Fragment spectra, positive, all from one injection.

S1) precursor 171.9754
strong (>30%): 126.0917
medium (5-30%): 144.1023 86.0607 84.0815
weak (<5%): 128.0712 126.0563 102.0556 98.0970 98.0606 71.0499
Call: Unassigned. It comes off at 2.4 min.

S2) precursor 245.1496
strong (>30%): 228.0871 227.1027 200.0921 [C9H14NO4+ (C2H7N lost)] 197.0921 [C9H13N2O3+ (C2H8O lost)] 182.0813 [C9H12NO3+ (C2H9NO lost)] 179.0819 [C9H11N2O2+ (C2H10O2 lost)] 70.0659 [C4H8N+]
medium (5-30%): 245.1511 [C11H21N2O4+ (precursor)] 209.0926 205.0292 199.1141 191.0819 163.0868 [C9H11N2O+ (C2H10O3 lost)] 128.0710 [C6H10NO2+] 126.0555 [C6H8NO2+] 97.0291 [C5H5O2+] 84.0451 [C4H6NO+] 72.0815 [C4H10N+]
Call: Ion formula probably C11H21N2O4+. Class: Carboxylic acids and derivatives. It comes off at 2.4 min.

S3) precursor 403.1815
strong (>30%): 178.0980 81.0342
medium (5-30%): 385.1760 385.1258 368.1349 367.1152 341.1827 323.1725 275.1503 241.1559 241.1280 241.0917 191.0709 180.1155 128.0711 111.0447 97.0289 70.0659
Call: Fragments with one fitting formula: 128.0711 C6H10NO2+, 111.0447 C6H7O2+, 97.0289 C5H5O2+, 81.0342 C5H5O+, 70.0659 C4H8N+. It comes off at 2.5 min.

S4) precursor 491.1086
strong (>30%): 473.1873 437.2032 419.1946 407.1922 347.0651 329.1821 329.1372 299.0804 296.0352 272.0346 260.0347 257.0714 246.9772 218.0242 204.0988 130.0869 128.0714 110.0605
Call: Fragments with one fitting formula: 130.0869 C6H12NO2+, 128.0714 C6H10NO2+, 110.0605 C6H8NO+. It comes off at 2.5 min.

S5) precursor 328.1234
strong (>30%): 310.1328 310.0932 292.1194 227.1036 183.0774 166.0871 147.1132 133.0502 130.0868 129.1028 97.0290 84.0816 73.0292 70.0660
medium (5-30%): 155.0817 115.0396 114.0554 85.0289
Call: Fragments with one fitting formula: 147.1132 C6H15N2O2+, 133.0502 C5H9O4+, 130.0868 C6H12NO2+, 115.0396 C5H7O3+, 114.0554 C5H8NO2+, 97.0290 C5H5O2+, 85.0289 C4H5O2+, 84.0816 C5H10N+, 73.0292 C3H5O2+, 70.0660 C4H8N+. Possible markers: 84.0816 (lysine or pipecolate immonium), 70.0660 (proline immonium). It comes off at 2.5 min.

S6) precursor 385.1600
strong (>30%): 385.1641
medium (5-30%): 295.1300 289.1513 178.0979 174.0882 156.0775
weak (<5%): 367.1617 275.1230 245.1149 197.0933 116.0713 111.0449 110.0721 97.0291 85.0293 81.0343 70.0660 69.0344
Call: Fragments with one fitting formula: 174.0882 C6H12N3O3+, 156.0775 C6H10N3O2+, 116.0713 C5H10NO2+, 111.0449 C6H7O2+, 110.0721 C5H8N3+, 97.0291 C5H5O2+, 85.0293 C4H5O2+, 81.0343 C5H5O+, 70.0660 C4H8N+, 69.0344 C4H5O+. Possible markers: 110.0721 (histidine immonium), 70.0660 (proline immonium). It comes off at 2.5 min.

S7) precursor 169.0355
strong (>30%): 169.0361 [C5H5N4O3+ (precursor)]
medium (5-30%): 141.0410 [C4H5N4O2+ (CO lost)]
weak (<5%): 152.0095 127.0392 126.0303 [C4H4N3O2+ (HNCO lost)] 109.0291 99.0559 98.0354 [C3H4N3O+ (C2HNO2 lost)] 97.0484 96.0450 81.0343 70.0659
Call: [M+H]+ of C5H4N4O3, probably Uric acid, O=c1[nH]c(=O)c2[nH]c(O)nc2[nH]1. Class: Imidazopyrimidines. It comes off at 2.5 min.
Structure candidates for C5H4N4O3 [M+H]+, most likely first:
  Uric acid, O=c1[nH]c(=O)c2[nH]c(O)nc2[nH]1, p=0.83
  2,4-dihydro-1H-pyrazolo[4,3-d]pyrimidine-3,5,7-trione, O=c1[nH]c(=O)c2[nH][nH]c(=O)c2[nH]1, p=0.04
  none of these, p=0.13

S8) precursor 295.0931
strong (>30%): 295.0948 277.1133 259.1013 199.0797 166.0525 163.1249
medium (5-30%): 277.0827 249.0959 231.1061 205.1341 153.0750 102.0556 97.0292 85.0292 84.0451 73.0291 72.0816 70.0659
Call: Losses from the precursor: C5H7NO3 to 166.0525. Fragments with one fitting formula: 102.0556 C4H8NO2+, 97.0292 C5H5O2+, 85.0292 C4H5O2+, 84.0451 C4H6NO+, 73.0291 C3H5O2+, 72.0816 C4H10N+, 70.0659 C4H8N+. Possible markers: 84.0451 (glutamate or glutamine fragment), 70.0659 (proline immonium). It comes off at 2.5 min.

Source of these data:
Source given for the study: cereal vinegar sediment (food)
Mass spectrometer: Q Exactive HF-X
This injection: method: positive mode, HSS T3, Q Exactive HF-X; material: cereal vinegar sediment; extract: 80% methanol
Dataset: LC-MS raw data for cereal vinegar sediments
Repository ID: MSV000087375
